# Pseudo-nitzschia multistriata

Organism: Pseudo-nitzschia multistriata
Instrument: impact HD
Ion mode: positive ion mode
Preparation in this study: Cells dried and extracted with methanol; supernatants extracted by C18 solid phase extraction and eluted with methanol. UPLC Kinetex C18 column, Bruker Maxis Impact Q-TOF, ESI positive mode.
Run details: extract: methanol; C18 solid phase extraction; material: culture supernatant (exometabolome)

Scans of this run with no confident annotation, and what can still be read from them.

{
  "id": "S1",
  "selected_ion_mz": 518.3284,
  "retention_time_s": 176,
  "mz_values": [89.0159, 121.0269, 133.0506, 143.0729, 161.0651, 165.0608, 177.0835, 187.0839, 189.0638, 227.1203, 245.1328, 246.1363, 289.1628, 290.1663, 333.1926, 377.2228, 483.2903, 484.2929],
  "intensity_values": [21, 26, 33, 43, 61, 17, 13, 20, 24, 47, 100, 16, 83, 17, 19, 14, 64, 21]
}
Neutral losses: H2O + NH3 to 483.2903. Small ions: 133.0506 C6H5N4+. No confident formula. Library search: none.

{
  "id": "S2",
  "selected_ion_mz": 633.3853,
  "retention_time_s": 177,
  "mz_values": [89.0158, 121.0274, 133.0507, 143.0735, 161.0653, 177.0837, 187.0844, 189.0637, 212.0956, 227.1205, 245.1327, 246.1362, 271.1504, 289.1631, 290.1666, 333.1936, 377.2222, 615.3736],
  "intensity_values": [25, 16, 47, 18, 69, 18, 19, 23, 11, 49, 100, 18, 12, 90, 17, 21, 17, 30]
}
Neutral losses: H2O to 615.3736. Small ions: 133.0507 C6H5N4+. No confident formula. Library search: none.

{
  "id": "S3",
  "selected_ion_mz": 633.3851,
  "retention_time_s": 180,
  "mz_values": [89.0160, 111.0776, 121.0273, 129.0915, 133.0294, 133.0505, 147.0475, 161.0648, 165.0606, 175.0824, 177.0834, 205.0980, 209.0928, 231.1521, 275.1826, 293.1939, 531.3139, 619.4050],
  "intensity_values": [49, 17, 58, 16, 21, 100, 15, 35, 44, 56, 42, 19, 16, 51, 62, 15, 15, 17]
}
Small ions: 133.0505 C6H5N4+, 129.0915 C7H13O2+. No confident formula. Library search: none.

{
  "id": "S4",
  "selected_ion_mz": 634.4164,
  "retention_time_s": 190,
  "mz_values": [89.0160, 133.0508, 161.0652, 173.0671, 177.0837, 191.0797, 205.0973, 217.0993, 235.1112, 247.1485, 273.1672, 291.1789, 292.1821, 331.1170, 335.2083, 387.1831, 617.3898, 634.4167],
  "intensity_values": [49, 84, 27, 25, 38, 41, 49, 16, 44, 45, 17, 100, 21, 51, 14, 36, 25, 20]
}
Neutral losses: NH3 to 617.3898. Small ions: 133.0508 C6H5N4+. No confident formula. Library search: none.

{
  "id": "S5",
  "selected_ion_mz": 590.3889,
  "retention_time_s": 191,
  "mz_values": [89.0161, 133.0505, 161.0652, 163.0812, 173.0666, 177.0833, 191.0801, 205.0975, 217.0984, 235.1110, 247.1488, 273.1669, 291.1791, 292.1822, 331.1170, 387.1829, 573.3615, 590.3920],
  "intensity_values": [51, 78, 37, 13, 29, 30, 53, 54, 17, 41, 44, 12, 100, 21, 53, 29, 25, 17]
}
Neutral losses: NH3 to 573.3615. Small ions: 133.0505 C6H5N4+. No confident formula. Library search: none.

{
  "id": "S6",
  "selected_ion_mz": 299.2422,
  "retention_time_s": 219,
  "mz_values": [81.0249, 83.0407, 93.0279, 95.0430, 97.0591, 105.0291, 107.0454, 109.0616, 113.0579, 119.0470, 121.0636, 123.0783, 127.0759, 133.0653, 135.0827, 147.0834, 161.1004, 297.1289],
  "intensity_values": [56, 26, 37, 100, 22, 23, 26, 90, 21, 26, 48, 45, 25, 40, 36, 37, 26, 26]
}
No confident formula. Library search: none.

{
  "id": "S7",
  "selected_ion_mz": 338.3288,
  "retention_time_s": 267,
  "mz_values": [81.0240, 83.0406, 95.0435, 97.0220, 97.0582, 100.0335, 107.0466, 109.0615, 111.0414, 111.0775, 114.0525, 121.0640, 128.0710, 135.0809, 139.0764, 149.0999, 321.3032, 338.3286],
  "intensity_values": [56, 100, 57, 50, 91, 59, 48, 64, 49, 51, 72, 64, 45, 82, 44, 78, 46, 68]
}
Small ions: 135.0809 C9H11O+, 128.0710 C6H10NO2+. No confident formula. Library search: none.

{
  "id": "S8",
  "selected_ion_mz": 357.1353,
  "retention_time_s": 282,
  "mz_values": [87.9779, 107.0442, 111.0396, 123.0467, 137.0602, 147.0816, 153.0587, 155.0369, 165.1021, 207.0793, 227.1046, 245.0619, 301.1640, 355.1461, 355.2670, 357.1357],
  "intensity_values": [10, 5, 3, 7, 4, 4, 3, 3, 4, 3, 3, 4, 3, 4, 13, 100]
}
Small ions: 165.1021 C9H13N2O+, 137.0602 C8H9O2+. No confident formula. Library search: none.

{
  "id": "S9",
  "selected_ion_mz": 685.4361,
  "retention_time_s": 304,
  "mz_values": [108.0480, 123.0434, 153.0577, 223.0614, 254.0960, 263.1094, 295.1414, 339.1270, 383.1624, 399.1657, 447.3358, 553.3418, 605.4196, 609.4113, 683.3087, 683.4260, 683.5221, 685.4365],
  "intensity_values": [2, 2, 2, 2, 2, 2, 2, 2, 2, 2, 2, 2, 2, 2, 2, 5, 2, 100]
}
Ion formula C42H63NaO4P+; adduct and structure open. Another ion of the same compound would help confirm this.

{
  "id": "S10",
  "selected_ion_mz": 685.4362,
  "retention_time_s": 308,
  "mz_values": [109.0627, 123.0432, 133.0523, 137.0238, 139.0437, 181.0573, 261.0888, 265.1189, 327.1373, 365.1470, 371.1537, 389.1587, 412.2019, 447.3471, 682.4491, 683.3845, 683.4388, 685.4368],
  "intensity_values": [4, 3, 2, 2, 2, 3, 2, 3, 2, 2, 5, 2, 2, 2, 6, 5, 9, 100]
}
Tentative composition C42H63NaO4P+. Another ion of the same compound would help confirm this.

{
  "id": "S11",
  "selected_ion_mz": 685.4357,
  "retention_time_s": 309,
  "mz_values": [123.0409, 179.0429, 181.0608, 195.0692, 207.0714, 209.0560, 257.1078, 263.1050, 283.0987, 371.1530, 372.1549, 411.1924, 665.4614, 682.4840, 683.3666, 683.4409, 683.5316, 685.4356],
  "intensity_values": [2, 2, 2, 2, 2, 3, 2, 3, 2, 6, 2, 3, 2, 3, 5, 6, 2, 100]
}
Tentative composition C42H63NaO4P+. Another ion of the same compound would help confirm this.

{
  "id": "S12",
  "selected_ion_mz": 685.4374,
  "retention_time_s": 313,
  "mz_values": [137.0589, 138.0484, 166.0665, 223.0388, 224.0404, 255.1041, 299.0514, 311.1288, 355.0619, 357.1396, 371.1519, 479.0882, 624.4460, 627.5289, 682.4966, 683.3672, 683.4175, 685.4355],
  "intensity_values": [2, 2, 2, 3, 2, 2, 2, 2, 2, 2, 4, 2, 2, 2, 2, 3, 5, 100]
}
Ion formula C42H63NaO4P+; adduct and structure open. Another ion of the same compound would help confirm this.

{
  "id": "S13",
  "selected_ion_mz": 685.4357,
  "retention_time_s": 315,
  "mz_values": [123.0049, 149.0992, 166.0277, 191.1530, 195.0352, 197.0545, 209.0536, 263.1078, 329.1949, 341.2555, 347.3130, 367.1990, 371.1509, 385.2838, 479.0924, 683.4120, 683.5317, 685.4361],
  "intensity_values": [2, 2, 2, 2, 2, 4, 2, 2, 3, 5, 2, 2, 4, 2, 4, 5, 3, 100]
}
Ion formula C42H63NaO4P+; adduct and structure open. Another ion of the same compound would help confirm this.

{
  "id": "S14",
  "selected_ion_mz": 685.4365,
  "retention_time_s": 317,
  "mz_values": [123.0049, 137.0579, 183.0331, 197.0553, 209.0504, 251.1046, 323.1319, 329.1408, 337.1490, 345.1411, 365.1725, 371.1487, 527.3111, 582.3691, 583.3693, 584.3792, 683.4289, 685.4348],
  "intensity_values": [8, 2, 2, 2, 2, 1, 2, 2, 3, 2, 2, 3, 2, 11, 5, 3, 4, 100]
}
Ion formula C42H63NaO4P+; adduct and structure open. Another ion of the same compound would help confirm this.

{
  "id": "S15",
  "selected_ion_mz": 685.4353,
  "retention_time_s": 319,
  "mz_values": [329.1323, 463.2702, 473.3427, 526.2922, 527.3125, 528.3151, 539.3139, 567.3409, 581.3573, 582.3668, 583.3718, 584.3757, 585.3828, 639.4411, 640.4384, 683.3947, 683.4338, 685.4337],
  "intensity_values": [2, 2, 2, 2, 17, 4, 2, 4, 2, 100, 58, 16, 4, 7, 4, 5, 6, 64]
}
Tentative composition C42H63NaO4P+. Another ion of the same compound would help confirm this.

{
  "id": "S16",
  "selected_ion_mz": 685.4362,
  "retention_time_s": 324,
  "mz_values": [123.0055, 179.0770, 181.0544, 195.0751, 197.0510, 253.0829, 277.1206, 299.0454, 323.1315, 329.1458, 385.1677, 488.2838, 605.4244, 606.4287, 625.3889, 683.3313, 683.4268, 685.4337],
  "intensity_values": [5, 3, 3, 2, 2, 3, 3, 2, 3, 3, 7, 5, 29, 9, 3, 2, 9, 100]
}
Ion formula C42H63NaO4P+; adduct and structure open. Another ion of the same compound would help confirm this.

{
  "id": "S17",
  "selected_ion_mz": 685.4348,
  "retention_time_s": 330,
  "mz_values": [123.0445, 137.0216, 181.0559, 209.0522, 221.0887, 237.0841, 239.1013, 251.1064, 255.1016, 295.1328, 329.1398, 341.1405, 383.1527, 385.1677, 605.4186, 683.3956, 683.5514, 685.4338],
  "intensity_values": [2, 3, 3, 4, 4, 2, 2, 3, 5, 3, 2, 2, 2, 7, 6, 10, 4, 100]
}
Tentative composition C42H63NaO4P+. Another ion of the same compound would help confirm this.

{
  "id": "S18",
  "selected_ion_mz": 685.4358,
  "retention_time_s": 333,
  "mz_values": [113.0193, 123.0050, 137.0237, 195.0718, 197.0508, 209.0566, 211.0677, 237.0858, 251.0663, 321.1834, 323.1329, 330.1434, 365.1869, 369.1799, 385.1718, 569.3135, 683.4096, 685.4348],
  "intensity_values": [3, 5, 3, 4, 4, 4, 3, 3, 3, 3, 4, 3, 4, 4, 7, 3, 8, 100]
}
Ion formula C42H63NaO4P+; adduct and structure open. Another ion of the same compound would help confirm this.

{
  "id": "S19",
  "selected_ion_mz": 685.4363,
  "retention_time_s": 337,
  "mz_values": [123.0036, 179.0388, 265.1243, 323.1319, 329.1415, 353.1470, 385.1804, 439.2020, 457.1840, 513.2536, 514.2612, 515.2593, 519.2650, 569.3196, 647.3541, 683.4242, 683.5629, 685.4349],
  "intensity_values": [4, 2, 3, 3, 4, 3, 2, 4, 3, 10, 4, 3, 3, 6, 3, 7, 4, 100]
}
Ion formula C42H63NaO4P+; adduct and structure open. Another ion of the same compound would help confirm this.

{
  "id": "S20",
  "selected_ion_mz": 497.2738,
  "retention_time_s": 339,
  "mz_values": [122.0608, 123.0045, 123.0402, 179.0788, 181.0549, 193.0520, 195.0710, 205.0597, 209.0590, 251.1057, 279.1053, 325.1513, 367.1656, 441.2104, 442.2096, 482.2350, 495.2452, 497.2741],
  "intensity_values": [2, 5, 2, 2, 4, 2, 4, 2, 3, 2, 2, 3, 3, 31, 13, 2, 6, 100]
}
Neutral losses: C4H8 to 441.2104. No confident formula. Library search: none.

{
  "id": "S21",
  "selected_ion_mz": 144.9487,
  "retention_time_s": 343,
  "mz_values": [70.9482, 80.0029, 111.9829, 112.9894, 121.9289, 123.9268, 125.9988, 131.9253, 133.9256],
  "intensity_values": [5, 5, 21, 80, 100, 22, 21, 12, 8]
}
Reads as inorganic or metal-containing ion. Estimated probability 0.80.

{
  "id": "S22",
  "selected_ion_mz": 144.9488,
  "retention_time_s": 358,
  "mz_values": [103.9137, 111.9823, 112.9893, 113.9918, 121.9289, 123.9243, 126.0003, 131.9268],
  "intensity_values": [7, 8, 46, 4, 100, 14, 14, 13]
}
Reads as inorganic or metal-containing ion. Estimated probability 0.80.

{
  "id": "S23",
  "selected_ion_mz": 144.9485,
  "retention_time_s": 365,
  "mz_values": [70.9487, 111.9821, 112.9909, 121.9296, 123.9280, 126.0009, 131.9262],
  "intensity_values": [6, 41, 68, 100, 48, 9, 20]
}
Reads as inorganic or metal-containing ion. Estimated probability 0.80.

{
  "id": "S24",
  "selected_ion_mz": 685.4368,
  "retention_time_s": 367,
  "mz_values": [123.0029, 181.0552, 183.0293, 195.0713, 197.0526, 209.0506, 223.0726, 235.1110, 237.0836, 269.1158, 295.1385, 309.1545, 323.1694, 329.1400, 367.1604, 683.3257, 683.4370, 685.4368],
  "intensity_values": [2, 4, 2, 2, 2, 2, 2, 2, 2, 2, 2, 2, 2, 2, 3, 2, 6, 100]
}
Tentative composition C42H63NaO4P+. Another ion of the same compound would help confirm this.

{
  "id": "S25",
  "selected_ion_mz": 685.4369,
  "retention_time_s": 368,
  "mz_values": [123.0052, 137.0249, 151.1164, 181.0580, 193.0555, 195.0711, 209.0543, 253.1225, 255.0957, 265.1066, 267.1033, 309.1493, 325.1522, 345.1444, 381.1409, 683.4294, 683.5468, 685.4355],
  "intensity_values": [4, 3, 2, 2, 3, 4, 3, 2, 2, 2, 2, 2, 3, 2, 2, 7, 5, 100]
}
Tentative composition C42H63NaO4P+. Another ion of the same compound would help confirm this.
